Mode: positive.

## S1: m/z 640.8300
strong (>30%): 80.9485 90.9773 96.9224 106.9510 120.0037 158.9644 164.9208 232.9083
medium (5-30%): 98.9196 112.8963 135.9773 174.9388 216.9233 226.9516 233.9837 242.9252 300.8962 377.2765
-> Reads as inorganic or metal-containing ion. (p = 0.65). Elutes at 3.0 min.

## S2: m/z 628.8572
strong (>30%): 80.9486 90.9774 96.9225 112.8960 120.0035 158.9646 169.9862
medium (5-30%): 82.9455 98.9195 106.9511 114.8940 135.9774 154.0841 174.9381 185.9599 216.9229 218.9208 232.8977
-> Reads as inorganic or metal-containing ion. (p = 0.80). Elutes at 3.0 min.

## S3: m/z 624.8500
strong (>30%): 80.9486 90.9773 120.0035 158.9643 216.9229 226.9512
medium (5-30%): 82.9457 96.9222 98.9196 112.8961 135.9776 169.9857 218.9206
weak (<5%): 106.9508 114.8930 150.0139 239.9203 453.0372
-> Reads as inorganic or metal-containing ion. (p = 0.80). Elutes at 3.0 min.

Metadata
Sample origin: Theonella swinhoei
Acquired on: Q Exactive
Preparation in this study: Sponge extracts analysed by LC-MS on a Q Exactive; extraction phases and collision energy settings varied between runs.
Sample: material: sponge tissue
Data set: Theonella swinhoei (white chemotype)
MassIVE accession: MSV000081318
